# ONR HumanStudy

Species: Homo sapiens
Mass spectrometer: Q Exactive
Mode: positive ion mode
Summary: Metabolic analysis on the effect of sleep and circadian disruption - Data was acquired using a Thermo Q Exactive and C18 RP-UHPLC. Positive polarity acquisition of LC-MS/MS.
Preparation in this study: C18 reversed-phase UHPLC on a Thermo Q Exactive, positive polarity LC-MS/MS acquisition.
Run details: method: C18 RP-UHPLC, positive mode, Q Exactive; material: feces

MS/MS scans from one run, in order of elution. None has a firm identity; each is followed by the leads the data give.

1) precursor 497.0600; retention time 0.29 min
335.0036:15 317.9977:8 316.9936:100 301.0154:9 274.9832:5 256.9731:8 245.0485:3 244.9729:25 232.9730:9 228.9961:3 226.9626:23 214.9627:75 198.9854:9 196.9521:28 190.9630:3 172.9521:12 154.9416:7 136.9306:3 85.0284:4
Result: Likely inorganic or metal-containing ion.

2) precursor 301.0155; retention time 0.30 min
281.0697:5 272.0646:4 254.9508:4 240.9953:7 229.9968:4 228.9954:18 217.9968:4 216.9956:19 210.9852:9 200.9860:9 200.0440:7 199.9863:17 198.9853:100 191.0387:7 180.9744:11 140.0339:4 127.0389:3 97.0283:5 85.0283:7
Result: Tentative formulas, best first: C10H10ClN4O3S+ (score 0.11, explains 87%). Fragments with one fitting formula: 85.0283 C4H5O2+.

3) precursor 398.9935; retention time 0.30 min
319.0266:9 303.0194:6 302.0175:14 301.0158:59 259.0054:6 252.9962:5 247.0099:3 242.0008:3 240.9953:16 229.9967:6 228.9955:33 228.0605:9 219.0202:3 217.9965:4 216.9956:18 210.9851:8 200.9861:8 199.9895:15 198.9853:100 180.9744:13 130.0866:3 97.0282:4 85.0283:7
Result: Mass differences fit H3PO4 to 301.0158. Fragments with one fitting formula: 85.0283 C4H5O2+.

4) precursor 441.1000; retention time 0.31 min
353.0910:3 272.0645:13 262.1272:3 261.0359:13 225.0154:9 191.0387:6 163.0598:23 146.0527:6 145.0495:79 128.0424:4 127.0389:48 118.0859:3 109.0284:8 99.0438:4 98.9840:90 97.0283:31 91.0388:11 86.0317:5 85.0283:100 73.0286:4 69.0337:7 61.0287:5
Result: Likely formula C12H25O15P ([M+H]+, ion C12H26O15P+).
Peak assignments: m/z 261.0359 C6H14O9P+; m/z 225.0154 C6H10O7P+; m/z 163.0598 C6H11O5+; m/z 145.0495 C6H9O4+; m/z 127.0389 C6H7O3+; m/z 109.0284 C6H5O2+; m/z 99.0438 C5H7O2+; m/z 98.9840 H4O4P+; m/z 97.0283 C5H5O2+; m/z 91.0388 C3H7O3+; m/z 85.0283 C4H5O2+; m/z 73.0286 C3H5O2+; m/z 69.0337 C4H5O+; m/z 61.0287 C2H5O2+

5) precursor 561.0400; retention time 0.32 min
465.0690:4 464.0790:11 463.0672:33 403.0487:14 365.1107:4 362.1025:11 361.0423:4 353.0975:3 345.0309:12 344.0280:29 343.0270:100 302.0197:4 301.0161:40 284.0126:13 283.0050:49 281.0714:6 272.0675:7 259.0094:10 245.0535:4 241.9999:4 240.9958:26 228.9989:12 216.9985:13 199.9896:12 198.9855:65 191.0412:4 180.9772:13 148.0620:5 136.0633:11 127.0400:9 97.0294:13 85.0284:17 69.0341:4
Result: Fragments with one fitting formula: 97.0294 C5H5O2+, 85.0284 C4H5O2+.

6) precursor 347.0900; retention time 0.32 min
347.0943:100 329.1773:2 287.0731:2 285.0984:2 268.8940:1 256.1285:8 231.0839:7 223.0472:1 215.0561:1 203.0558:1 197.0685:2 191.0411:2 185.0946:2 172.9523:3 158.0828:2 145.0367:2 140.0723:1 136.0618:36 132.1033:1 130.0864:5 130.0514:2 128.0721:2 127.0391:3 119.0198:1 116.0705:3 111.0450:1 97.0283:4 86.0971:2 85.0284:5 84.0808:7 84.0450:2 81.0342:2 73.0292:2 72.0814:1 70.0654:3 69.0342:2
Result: Fragments with one fitting formula: 116.0705 C5H10NO2+, 86.0971 C5H12N+, 85.0284 C4H5O2+, 84.0808 C5H10N+, 84.0450 C4H6NO+, 70.0654 C4H8N+. Possible markers: 84.0808 (lysine or pipecolate immonium).

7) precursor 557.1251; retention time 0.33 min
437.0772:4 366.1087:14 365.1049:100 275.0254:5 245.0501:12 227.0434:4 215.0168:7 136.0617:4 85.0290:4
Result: Tentative formulas, best first: C22H25N2O15+ (score 0.12, explains 97%).

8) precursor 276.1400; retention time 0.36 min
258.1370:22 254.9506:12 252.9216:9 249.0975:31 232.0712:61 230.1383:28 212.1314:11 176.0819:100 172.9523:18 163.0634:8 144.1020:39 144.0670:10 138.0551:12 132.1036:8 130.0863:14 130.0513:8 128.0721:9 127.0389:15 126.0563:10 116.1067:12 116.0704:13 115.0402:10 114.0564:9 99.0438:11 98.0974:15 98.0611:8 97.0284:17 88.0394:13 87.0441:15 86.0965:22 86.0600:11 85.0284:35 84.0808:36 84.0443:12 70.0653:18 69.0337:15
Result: Fragments with one fitting formula: 98.0974 C6H12N+, 98.0611 C5H8NO+, 86.0965 C5H12N+, 86.0600 C4H8NO+, 84.0808 C5H10N+, 84.0443 C4H6NO+, 70.0653 C4H8N+. Possible markers: 86.0965 (leucine or isoleucine immonium), 84.0808 (lysine or pipecolate immonium), 70.0653 (proline immonium).

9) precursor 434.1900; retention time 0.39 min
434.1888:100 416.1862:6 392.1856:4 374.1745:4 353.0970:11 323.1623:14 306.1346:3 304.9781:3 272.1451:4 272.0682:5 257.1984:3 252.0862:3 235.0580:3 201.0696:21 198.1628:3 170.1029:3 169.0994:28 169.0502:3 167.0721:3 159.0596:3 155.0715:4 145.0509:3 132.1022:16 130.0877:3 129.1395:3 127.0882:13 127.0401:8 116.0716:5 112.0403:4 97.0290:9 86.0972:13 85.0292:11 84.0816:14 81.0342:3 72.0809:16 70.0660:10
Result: Likely formula C17H31N5O4S2 ([M+H]+, ion C17H32N5O4S2+). This scan alone may not settle the call.
Peak assignments: m/z 434.1888 precursor; m/z 252.0862 C13H18NS2+; m/z 159.0596 C6H11N2OS+; m/z 155.0715 C8H11O3+; m/z 145.0509 C7H5N4+; m/z 132.1022 C6H14NO2+; m/z 129.1395 C7H17N2+; m/z 127.0401 C6H7O3+; m/z 116.0716 C5H10NO2+; m/z 112.0403 C5H6NO2+; m/z 97.0290 C5H5O2+; m/z 86.0972 C5H12N+; m/z 85.0292 C4H5O2+; m/z 84.0816 C5H10N+; m/z 81.0342 C5H5O+; m/z 72.0809 C4H10N+; m/z 70.0660 C4H8N+

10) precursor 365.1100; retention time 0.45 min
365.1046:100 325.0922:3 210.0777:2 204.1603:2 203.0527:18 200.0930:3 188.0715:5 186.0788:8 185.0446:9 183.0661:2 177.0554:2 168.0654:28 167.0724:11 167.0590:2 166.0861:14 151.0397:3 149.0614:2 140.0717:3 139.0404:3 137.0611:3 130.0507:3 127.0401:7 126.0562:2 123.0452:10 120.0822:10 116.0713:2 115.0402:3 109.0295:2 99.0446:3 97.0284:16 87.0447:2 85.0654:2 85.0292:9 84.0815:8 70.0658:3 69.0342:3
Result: Tentative formulas, best first: C18H16F3N2O3+ (score 0.21, explains 100%). Fragments with one fitting formula: 140.0717 C7H10NO2+, 126.0562 C6H8NO2+, 123.0452 C7H7O2+, 116.0713 C5H10NO2+, 109.0295 C6H5O2+, 99.0446 C5H7O2+, 87.0447 C4H7O2+, 85.0654 C5H9O+, 85.0292 C4H5O2+, 84.0815 C5H10N+, 70.0658 C4H8N+, 69.0342 C4H5O+. Possible markers: 84.0815 (lysine or pipecolate immonium).

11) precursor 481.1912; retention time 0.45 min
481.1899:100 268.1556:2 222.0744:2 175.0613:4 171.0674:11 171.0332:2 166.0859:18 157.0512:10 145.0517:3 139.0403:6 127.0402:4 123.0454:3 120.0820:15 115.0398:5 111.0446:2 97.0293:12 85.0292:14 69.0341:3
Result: Fragments with one fitting formula: 120.0820 C8H10N+, 97.0293 C5H5O2+, 85.0292 C4H5O2+. Possible markers: 120.0820 (phenylalanine immonium).

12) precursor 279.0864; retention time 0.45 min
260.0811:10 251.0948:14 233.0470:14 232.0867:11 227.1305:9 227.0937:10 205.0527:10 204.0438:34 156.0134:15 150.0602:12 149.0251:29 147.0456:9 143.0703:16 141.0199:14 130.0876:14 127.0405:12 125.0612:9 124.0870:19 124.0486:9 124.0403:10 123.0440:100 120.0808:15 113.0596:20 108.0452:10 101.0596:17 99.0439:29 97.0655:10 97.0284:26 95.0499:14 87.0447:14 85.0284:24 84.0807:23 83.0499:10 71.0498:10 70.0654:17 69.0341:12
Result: Tentative formulas, best first: C15H11N4O2+ (score 0.14, explains 83%). Fragments with one fitting formula: 124.0403 C6H6NO2+, 120.0808 C8H10N+, 108.0452 C6H6NO+, 97.0655 C6H9O+, 95.0499 C6H7O+, 87.0447 C4H7O2+, 85.0284 C4H5O2+, 84.0807 C5H10N+, 83.0499 C5H7O+, 71.0498 C4H7O+, 70.0654 C4H8N+, 69.0341 C4H5O+. Possible markers: 120.0808 (phenylalanine immonium), 84.0807 (lysine or pipecolate immonium), 70.0654 (proline immonium).

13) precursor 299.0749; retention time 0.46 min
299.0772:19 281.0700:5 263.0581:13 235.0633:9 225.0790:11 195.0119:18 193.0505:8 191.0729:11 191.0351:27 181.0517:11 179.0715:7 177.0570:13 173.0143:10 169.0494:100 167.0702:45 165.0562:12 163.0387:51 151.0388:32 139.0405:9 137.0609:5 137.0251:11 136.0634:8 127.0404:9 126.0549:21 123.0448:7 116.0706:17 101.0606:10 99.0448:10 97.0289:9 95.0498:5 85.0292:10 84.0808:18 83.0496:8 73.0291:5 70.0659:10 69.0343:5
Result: Tentative formulas, best first: C12H10F3N4O2+ (score 0.35, explains 96%). Fragments with one fitting formula: 137.0609 C8H9O2+, 123.0448 C7H7O2+, 116.0706 C5H10NO2+, 101.0606 C5H9O2+, 99.0448 C5H7O2+, 95.0498 C6H7O+, 85.0292 C4H5O2+, 84.0808 C5H10N+, 73.0291 C3H5O2+, 70.0659 C4H8N+, 69.0343 C4H5O+. Possible markers: 84.0808 (lysine or pipecolate immonium).

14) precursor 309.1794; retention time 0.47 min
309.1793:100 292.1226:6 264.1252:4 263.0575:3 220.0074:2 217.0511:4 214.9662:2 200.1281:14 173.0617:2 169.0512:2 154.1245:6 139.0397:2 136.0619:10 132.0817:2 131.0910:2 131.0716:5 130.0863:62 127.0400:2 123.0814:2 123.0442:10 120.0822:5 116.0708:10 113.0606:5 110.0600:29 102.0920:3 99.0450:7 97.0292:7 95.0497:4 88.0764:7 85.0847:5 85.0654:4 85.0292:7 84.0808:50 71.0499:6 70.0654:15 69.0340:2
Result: Ion formula probably C16H25N2O4+.
Peak assignments: m/z 309.1793 precursor; m/z 200.1281 C10H18NO3+; m/z 130.0863 C6H12NO2+; m/z 123.0442 C7H7O2+; m/z 116.0708 C5H10NO2+; m/z 113.0606 C6H9O2+; m/z 110.0600 C6H8NO+; m/z 102.0920 C5H12NO+; m/z 99.0450 C5H7O2+; m/z 97.0292 C5H5O2+; m/z 95.0497 C6H7O+; m/z 88.0764 C4H10NO+; m/z 85.0654 C5H9O+; m/z 85.0292 C4H5O2+; m/z 84.0808 C5H10N+; m/z 71.0499 C4H7O+; m/z 70.0654 C4H8N+

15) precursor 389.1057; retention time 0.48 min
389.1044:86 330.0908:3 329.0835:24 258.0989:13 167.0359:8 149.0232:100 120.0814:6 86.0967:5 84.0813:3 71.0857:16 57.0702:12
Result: Likely formula C14H22O11 ([M+Na]+, ion C14H22NaO11+). This ion alone may not settle the call.
Peak assignments: m/z 389.1044 precursor; m/z 329.0835 C12H18NaO9+ loss of C2H4O2; m/z 149.0232 C8H5O3+; m/z 71.0857 C5H11+; m/z 57.0702 C4H9+

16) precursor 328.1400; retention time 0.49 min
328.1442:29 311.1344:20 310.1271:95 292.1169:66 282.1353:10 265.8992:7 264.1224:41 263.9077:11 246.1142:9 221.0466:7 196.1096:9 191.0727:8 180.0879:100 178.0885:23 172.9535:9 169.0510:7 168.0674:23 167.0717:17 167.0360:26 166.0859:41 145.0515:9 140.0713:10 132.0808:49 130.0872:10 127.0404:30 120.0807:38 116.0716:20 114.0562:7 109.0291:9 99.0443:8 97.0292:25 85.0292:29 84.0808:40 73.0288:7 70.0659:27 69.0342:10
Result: Likely formula C15H21NO7 ([M+H]+, ion C15H22NO7+).
Peak assignments: m/z 310.1271 C15H20NO6+ loss of H2O; m/z 292.1169 C15H18NO5+ loss of 2 H2O; m/z 282.1353 C14H20NO5+ loss of CH2O2; m/z 264.1224 C14H18NO4+ loss of CH2O2 + H2O; m/z 246.1142 C14H16NO3+ loss of CH6O4; m/z 180.0879 C6H14NO5+; m/z 166.0859 C9H12NO2+; m/z 140.0713 C7H10NO2+; m/z 132.0808 C9H10N+; m/z 130.0872 C6H12NO2+; m/z 120.0807 C8H10N+; m/z 116.0716 C5H10NO2+; m/z 114.0562 C5H8NO2+; m/z 109.0291 C6H5O2+; m/z 99.0443 C5H7O2+; m/z 97.0292 C5H5O2+; m/z 85.0292 C4H5O2+; m/z 84.0808 C5H10N+; m/z 73.0288 C3H5O2+; m/z 70.0659 C4H8N+; m/z 69.0342 C4H5O+
